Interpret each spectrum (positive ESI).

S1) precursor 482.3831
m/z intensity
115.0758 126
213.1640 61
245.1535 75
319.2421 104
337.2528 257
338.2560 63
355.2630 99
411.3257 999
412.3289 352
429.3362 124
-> [M+NH4]+ of C28H48O5; a weak lead is CC(CCC(=O)OC(C)(C)C)C1CCC2C3C(O)CC4CC(O)CCC4(C)C3CC(O)C12C or something close to it. Estimated probability 0.51. Observed at 15.7 min.
Peak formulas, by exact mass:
- 115.0758 = C6H11O2+
- 213.1640 = C16H21+
- 245.1535 = C16H21O2+
- 411.3257 = C28H43O2+ (H9NO3 lost)
- 429.3362 = C28H45O3+ (2 H2O + NH3 lost)

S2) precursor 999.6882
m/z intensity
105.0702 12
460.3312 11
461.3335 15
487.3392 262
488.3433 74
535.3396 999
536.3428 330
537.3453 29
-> Ion formula probably C60H96NaO10+. Much of the strong signal is not assigned to this ion. Observed at 15.7 min.

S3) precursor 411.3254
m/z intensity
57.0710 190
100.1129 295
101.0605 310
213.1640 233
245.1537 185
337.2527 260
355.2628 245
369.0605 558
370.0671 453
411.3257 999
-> The ion is C28H43O2+. Another ion of the same compound would help confirm this. Estimated probability 0.95. Observed at 15.7 min.
Peak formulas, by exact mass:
- 57.0710 = C4H9+
- 101.0605 = C5H9O2+
- 213.1640 = C16H21+ (C12H22O2 lost)
- 245.1537 = C16H21O2+ (C12H22 lost)
- 337.2527 = C24H33O+ (C4H10O lost)
- 355.2628 = C24H35O2+ (C4H8 lost)
- 411.3257 = C28H43O2+ precursor

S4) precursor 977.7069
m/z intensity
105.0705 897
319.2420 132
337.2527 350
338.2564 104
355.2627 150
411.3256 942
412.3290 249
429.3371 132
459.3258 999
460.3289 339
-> Low-mass fragments fit 105.0705 C8H9+. Observed at 15.7 min.

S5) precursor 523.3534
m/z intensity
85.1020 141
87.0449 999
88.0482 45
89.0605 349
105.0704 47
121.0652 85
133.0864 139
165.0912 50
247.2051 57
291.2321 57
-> Low-mass fragments fit 133.0864 C6H13O3+, 121.0652 C8H9O+, 89.0605 C4H9O2+, 87.0449 C4H7O2+, 85.1020 C6H13+. Commonly read as 89.0605 (polyethylene glycol unit), though other structures fit. Observed at 15.7 min.

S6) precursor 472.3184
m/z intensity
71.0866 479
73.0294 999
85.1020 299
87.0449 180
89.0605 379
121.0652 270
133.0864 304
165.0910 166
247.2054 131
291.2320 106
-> Low-mass fragments fit 133.0864 C6H13O3+, 121.0652 C8H9O+, 89.0605 C4H9O2+, 87.0449 C4H7O2+, 85.1020 C6H13+, 73.0294 C3H5O2+, 71.0866 C5H11+. Commonly read as 133.0864 (polyethylene glycol unit), 89.0605 (polyethylene glycol unit), though other structures fit. Ranked ion formulas (unconfirmed): C25H47NO5P+ (score 0.29, explains 90%). Observed at 15.7 min.

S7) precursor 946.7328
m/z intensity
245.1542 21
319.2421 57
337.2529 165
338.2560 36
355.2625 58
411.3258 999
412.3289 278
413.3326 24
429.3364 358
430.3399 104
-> [2M+NH4]+ of C28H48O5; a weak lead is CC(CCC(=O)OC(C)(C)C)C1CCC2C3C(O)CC4CC(O)CCC4(C)C3CC(O)C12C or something close to it. Another ion of the same compound would help confirm this. Estimated probability 0.50. Observed at 15.7 min.
Peak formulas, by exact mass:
- 319.2421 = C24H31+
- 337.2529 = C24H33O+
- 411.3258 = C28H43O2+
- 429.3364 = C28H45O3+

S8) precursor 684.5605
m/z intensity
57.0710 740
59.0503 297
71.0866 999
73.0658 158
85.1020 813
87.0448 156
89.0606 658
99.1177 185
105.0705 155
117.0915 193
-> Ion C36H78NO10+, likely [M+NH4]+ of C36H74O10; structure open. Likely class: Organooxygen compounds. Estimated probability 0.98. Observed at 15.7 min.
Candidates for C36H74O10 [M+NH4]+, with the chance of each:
- CCCCCCCCCCCCOCC(C)OCC(C)OCC(C)OCC(C)OCC(C)OCC(C)OCCOCCOCCO, p=0.23
- CCCCCCCCCCCCCCCCCCOCCOCCOCCOCCOCCOCCOCCOCCOCCO, p=0.06
- CCCCCCCCCCCCCCOCC(C)OCC(C)OCC(C)OCC(C)OCCOCCOCCOCCOCCO, p=0.04
- not listed, p=0.67
Peak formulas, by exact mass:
- 57.0710 = C4H9+
- 59.0503 = C3H7O+
- 71.0866 = C5H11+
- 73.0658 = C4H9O+
- 85.1020 = C6H13+
- 87.0448 = C4H7O2+
- 99.1177 = C7H15+
- 105.0705 = C8H9+
- 117.0915 = C6H13O2+

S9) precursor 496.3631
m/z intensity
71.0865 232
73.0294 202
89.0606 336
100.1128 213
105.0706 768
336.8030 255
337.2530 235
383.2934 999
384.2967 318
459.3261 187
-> Ion formula probably C28H50NO6+. Observed at 15.7 min.

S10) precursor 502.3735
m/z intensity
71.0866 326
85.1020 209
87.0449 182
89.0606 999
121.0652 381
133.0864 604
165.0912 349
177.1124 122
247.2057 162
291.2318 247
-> [M+NH4]+ of C27H48O7; a weak lead is CCCCCCCCCc1ccc(OCCOCCOCCOCCOCCOCCO)cc1 or something close to it. Likely class: Benzene and substituted derivatives. Estimated probability 0.51. Observed at 15.8 min.
Candidates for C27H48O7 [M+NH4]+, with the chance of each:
- CCCCCCC(C)(C)c1ccc(OCCOCCOCCOCCOCCOCCO)cc1, p=0.21
- CCCCCCCCCc1ccc(OCCOCCOCCOCCOCCOCCO)cc1, p=0.14
- not listed, p=0.65
Peak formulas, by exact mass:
- 71.0866 = C5H11+
- 85.1020 = C6H13+
- 87.0449 = C4H7O2+
- 121.0652 = C8H9O+
- 165.0912 = C10H13O2+
- 247.2057 = C17H27O+

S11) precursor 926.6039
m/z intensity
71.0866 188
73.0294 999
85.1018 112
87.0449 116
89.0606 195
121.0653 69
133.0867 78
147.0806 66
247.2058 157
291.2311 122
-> Low-mass fragments fit 133.0867 C6H13O3+, 121.0653 C8H9O+, 89.0606 C4H9O2+, 87.0449 C4H7O2+, 85.1018 C6H13+, 73.0294 C3H5O2+, 71.0866 C5H11+. Commonly read as 89.0606 (polyethylene glycol unit), though other structures fit. Observed at 15.8 min.

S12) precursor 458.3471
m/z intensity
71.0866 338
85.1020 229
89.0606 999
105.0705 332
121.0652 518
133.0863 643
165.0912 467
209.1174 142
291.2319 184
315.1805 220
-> [M+NH4]+ of C25H44O6; a weak lead is CCCCCCCCCc1ccc(OCCOCCOCCOCCOCCO)cc1 or something close to it. Estimated probability 0.51. Observed at 15.8 min.
Candidates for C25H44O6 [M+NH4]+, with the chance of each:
- CCCCCCCCCc1ccc(OCCOCCOCCOCCOCCO)cc1, p=0.17
- CCCCCCC(C)(C)c1ccc(OCCOCCOCCOCCOCCO)cc1, p=0.13
- not listed, p=0.70
Peak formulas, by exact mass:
- 71.0866 = C5H11+
- 85.1020 = C6H13+
- 105.0705 = C8H9+
- 121.0652 = C8H9O+
- 165.0912 = C10H13O2+
- 209.1174 = C12H17O3+
- 315.1805 = C16H27O6+ (C9H21N lost)

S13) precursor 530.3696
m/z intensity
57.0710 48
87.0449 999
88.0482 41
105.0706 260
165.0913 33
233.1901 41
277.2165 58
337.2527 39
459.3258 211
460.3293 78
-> [M+NH4]+ of C28H48O8; a weak lead is CCCCCCCCc1ccc(OCCOCCOCCOCCOCCOCCOC(C)=O)cc1 or something close to it. Estimated probability 0.51. Observed at 15.8 min.
Candidates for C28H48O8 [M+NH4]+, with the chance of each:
- CCCCCCCCc1ccc(OCCOCCOCCOCCOCCOCCOC(C)=O)cc1, p=0.40
- not listed, p=0.60
Peak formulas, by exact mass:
- 57.0710 = C4H9+
- 87.0449 = C4H7O2+
- 105.0706 = C8H9+
- 233.1901 = C16H25O+
- 277.2165 = C18H29O2+

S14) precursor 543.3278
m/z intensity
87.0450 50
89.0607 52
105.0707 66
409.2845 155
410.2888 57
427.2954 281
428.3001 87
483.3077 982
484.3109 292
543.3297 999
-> Ion formula probably C30H48NaO7+. Estimated probability 0.51. Observed at 15.8 min.
Peak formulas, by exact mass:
- 87.0450 = C4H7O2+
- 105.0707 = C8H9+
- 483.3077 = C28H44NaO5+ (C2H4O2 lost)
- 543.3297 = C30H48NaO7+ precursor

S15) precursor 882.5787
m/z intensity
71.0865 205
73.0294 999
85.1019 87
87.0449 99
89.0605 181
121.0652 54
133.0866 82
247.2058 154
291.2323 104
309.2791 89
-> Low-mass fragments fit 133.0866 C6H13O3+, 121.0652 C8H9O+, 89.0605 C4H9O2+, 87.0449 C4H7O2+, 85.1019 C6H13+, 73.0294 C3H5O2+, 71.0865 C5H11+. Commonly read as 89.0605 (polyethylene glycol unit), though other structures fit. Observed at 15.8 min.

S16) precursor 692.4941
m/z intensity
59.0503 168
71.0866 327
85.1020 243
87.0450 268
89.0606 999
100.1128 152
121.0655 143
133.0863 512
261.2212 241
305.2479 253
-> Ion C36H70NO11+, likely [M+NH4]+ of C36H66O11; structure open. Estimated probability 0.85. Observed at 15.8 min.
Candidates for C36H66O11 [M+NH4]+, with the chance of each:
- CCCCCCCCCCc1ccc(OCCOCCOCCOCCOCCOCCOCCOCCOCCOCCO)cc1 (in silico), p=0.07
- CCCCCCCCCCc1ccccc1OCCOCCOCCOCCOCCOCCOCCOCCOCCOCCO, p=0.05
- not listed, p=0.88
Peak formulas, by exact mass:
- 59.0503 = C3H7O+
- 71.0866 = C5H11+
- 85.1020 = C6H13+
- 87.0450 = C4H7O2+
- 89.0606 = C4H9O2+
- 121.0655 = C8H9O+
- 133.0863 = C6H13O3+
- 261.2212 = C18H29O+
- 305.2479 = C20H33O2+

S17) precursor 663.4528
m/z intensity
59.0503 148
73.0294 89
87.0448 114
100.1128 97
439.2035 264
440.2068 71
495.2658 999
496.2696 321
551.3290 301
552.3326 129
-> Likely Tris(2,4-di-tert-butylphenyl)phosphate, CC(C)(C)c1ccc(OP(=O)(Oc2ccc(C(C)(C)C)cc2C(C)(C)C)Oc2ccc(C(C)(C)C)cc2C(C)(C)C)c(C(C)(C)C)c1 (C42H63O4P, [M+H]+). Estimated probability 0.80. Observed at 15.8 min.
Candidates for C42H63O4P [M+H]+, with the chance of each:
- Tris(2,4-di-tert-butylphenyl)phosphate, CC(C)(C)c1ccc(OP(=O)(Oc2ccc(C(C)(C)C)cc2C(C)(C)C)Oc2ccc(C(C)(C)C)cc2C(C)(C)C)c(C(C)(C)C)c1, p=0.80
- not listed, p=0.20
Peak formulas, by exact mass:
- 59.0503 = C3H7O+
- 439.2035 = C26H32O4P+
- 495.2658 = C30H40O4P+ (C12H24 lost)
- 551.3290 = C34H48O4P+ (C8H16 lost)

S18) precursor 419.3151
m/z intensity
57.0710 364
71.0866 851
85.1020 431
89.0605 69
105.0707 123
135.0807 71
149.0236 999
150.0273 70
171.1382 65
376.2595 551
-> Low-mass fragments fit 105.0707 C8H9+, 89.0605 C4H9O2+, 85.1020 C6H13+, 71.0866 C5H11+. Observed at 15.8 min.

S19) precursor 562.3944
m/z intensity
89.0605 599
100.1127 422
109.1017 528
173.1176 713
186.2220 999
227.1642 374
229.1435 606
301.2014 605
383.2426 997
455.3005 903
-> Low-mass fragments fit 109.1017 C8H13+, 100.1127 C6H14N+, 89.0605 C4H9O2+. Commonly read as 89.0605 (polyethylene glycol unit), though other structures fit. Observed at 15.8 min.

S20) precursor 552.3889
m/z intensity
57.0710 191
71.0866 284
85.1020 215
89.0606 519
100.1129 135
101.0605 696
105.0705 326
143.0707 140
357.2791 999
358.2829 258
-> Ion C31H54NO7+, likely [M+NH4]+ of C31H50O7; structure open. Estimated probability 0.81. Observed at 15.8 min.
Candidates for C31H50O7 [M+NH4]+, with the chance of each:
- CC(CCC(=O)O)C1CCC2C3C(O)CC4CC(OC(=O)CCCCCC(=O)O)CCC4(C)C3CCC12C (in silico), p=0.05
- CC(CCC(=O)O)C1CCC2C3CCC4CC(OC(=O)CCCCCC(=O)O)CCC4(C)C3CC(O)C12C (in silico), p=0.05
- not listed, p=0.90
Peak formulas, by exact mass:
- 57.0710 = C4H9+
- 71.0866 = C5H11+
- 85.1020 = C6H13+
- 101.0605 = C5H9O2+
- 105.0705 = C8H9+
- 143.0707 = C7H11O3+
- 357.2791 = C24H37O2+ (C7H17NO5 lost)

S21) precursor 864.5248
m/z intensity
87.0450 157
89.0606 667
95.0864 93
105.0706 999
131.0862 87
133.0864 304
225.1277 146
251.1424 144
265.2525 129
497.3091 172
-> Low-mass fragments fit 133.0864 C6H13O3+, 131.0862 C10H11+, 105.0706 C8H9+, 95.0864 C7H11+, 89.0606 C4H9O2+, 87.0450 C4H7O2+. Commonly read as 133.0864 (polyethylene glycol unit), 89.0606 (polyethylene glycol unit), though other structures fit. Observed at 15.8 min.

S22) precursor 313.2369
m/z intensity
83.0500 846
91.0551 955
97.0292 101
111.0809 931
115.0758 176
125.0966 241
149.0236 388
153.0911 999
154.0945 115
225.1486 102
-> Ion C18H33O4+, likely [M+H]+ of C18H32O4; structure open. Estimated probability 0.81. Observed at 15.8 min.
Peak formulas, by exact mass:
- 83.0500 = C5H7O+
- 91.0551 = C7H7+
- 97.0292 = C5H5O2+
- 111.0809 = C7H11O+
- 115.0758 = C6H11O2+ (C12H22O2 lost)
- 125.0966 = C8H13O+ (C10H20O3 lost)
- 153.0911 = C9H13O2+ (C9H20O2 lost)
- 225.1486 = C13H21O3+ (C5H12O lost)

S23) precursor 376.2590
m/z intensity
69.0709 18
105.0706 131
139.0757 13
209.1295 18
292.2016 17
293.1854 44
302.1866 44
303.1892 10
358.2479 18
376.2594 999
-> Ion C21H34N3O3+, likely [M+H]+ of C21H33N3O3; structure open. Estimated probability 0.81. Observed at 15.8 min.
Candidates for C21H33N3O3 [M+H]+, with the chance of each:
- CC(C)(C)C(=O)Nc1cc(NC(=O)C(C)(C)C)cc(NC(=O)C(C)(C)C)c1, p=0.25
- not listed, p=0.75
Peak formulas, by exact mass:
- 69.0709 = C5H9+
- 105.0706 = C8H9+
- 139.0757 = C8H11O2+
- 209.1295 = C11H17N2O2+ (C10H17NO lost)
- 292.2016 = C16H26N3O2+ (C5H8O lost)
- 302.1866 = C17H24N3O2+ (C4H10O lost)
- 376.2594 = C21H34N3O3+ precursor

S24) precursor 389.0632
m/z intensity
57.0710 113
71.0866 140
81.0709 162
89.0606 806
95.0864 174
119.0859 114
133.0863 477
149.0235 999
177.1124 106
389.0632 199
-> Low-mass fragments fit 133.0863 C6H13O3+, 119.0859 C9H11+, 95.0864 C7H11+, 89.0606 C4H9O2+, 81.0709 C6H9+. Commonly read as 133.0863 (polyethylene glycol unit), 89.0606 (polyethylene glycol unit), though other structures fit. Ranked ion formulas (unconfirmed): C15H18O10P+ (score 0.29, explains 80%). Observed at 15.8 min.

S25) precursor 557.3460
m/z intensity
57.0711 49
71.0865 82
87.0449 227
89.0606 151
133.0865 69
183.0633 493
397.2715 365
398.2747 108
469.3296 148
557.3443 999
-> Ion formula probably C31H50NaO7+. Estimated probability 0.56. Observed at 15.9 min.
Candidates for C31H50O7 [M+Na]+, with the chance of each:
- CC(CCC(=O)O)C1CCC2C3CCC4CC(OC(=O)CCCCCC(=O)O)CCC4(C)C3CC(O)C12C (in silico), p=0.07
- CC(CCC(=O)O)C1CCC2C3C(O)CC4CC(OC(=O)CCCCCC(=O)O)CCC4(C)C3CCC12C (in silico), p=0.04
- not listed, p=0.89
Peak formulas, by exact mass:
- 57.0711 = C4H9+
- 71.0865 = C5H11+
- 87.0449 = C4H7O2+
- 183.0633 = C7H12NaO4+
- 397.2715 = C24H38NaO3+ (C7H12O4 lost)
- 469.3296 = C28H46NaO4+ (C3H4O3 lost)
- 557.3443 = C31H50NaO7+ precursor

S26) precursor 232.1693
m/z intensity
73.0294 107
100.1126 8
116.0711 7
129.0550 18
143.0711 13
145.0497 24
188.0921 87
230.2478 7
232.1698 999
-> Low-mass fragments fit 100.1126 C6H14N+. Observed at 15.9 min.

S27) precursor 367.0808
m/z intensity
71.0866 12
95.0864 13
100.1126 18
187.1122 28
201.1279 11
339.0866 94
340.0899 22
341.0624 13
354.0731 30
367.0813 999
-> Losses from the precursor: CO to 339.0866. Low-mass fragments fit 100.1126 C6H14N+, 95.0864 C7H11+. Observed at 15.9 min.

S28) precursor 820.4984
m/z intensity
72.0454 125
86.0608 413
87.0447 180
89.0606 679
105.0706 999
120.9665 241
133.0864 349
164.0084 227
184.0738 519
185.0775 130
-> Low-mass fragments fit 133.0864 C6H13O3+, 105.0706 C8H9+, 89.0606 C4H9O2+, 87.0447 C4H7O2+, 86.0608 C4H8NO+, 72.0454 C3H6NO+. Commonly read as 133.0864 (polyethylene glycol unit), 89.0606 (polyethylene glycol unit), though other structures fit. Observed at 15.9 min.

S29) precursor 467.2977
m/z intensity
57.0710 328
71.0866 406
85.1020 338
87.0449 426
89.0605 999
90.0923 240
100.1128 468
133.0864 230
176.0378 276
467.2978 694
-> Ion C24H44NaO7+, likely [M+Na]+ of C24H44O7; structure open. Another ion of the same compound would help confirm this. Estimated probability 0.82. Observed at 15.9 min.
Peak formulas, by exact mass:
- 57.0710 = C4H9+
- 71.0866 = C5H11+
- 85.1020 = C6H13+
- 87.0449 = C4H7O2+
- 467.2978 = C24H44NaO7+ precursor

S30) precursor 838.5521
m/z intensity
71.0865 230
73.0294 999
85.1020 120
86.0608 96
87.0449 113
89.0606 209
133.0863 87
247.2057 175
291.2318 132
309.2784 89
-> [M+NH4]+ of C42H76O15; a weak lead is CCCCCCCCCc1ccc(OCCOCCOCCOCCOCCOCCOCCOCCOCCOCCOCCOCCOCCC(=O)O)cc1 or something close to it. Estimated probability 0.51. Observed at 15.9 min.
Candidates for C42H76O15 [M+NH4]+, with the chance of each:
- CCCCCCCCCc1ccc(OCCOCCOCCOCCOCCOCCOCCOCCOCCOCCOCCOCCOCCC(=O)O)cc1, p=0.35
- CCCCCCCCCc1ccc(OCCOCCOCCOCCOCCOCCOCCOCCOCCOCCOCCOCCOCC(=O)OC)cc1, p=0.05
- not listed, p=0.60
Peak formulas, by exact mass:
- 71.0865 = C5H11+
- 73.0294 = C3H5O2+
- 85.1020 = C6H13+
- 87.0449 = C4H7O2+
- 89.0606 = C4H9O2+
- 133.0863 = C6H13O3+
- 247.2057 = C17H27O+
- 291.2318 = C19H31O2+
- 309.2784 = C20H37O2+

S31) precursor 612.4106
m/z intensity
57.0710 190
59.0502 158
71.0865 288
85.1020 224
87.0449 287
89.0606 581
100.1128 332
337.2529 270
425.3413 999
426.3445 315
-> Ion formula probably C31H59NNaO9+. Another ion of the same compound would help confirm this. Estimated probability 0.51. Observed at 15.9 min.
Peak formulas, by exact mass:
- 57.0710 = C4H9+
- 59.0502 = C3H7O+
- 71.0865 = C5H11+
- 85.1020 = C6H13+
- 87.0449 = C4H7O2+
- 100.1128 = C6H14N+
- 425.3413 = C29H45O2+ (C2H14NNaO7 lost)

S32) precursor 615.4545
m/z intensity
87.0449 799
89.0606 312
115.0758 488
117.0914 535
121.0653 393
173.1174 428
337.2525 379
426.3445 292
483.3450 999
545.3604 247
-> Low-mass fragments fit 121.0653 C8H9O+, 117.0914 C6H13O2+, 115.0758 C6H11O2+, 89.0606 C4H9O2+, 87.0449 C4H7O2+. Commonly read as 89.0606 (polyethylene glycol unit), though other structures fit. Observed at 15.9 min.

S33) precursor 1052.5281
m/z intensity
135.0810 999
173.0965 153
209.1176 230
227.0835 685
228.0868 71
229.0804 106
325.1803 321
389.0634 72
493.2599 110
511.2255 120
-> Low-mass fragments fit 135.0810 C9H11O+. Observed at 16.0 min.

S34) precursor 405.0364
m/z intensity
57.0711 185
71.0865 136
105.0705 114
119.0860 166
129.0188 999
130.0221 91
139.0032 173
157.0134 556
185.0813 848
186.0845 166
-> Low-mass fragments fit 129.0188 C5H5O4+, 119.0860 C9H11+, 105.0705 C8H9+, 71.0865 C5H11+. Observed at 16.0 min.

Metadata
Organism: Fusarium fujikuroi
Acquired on: Q Exactive
Study design: Fusarium fujikuroi was grown in high- or low-nitrogen ICI medium, with or without conditioned medium from Ralstonia solanacearum GMI1000 or its ralsolamycin-deficient ΔrmyA mutant. The study asks how the bacterial lipopeptide ralsolamycin changes fungal secondary metabolite production.
This injection: material: culture extract; medium: low-nitrogen ICI medium (6 mM NH4NO3); treatment: unconditioned medium control
Dataset: Fusarium
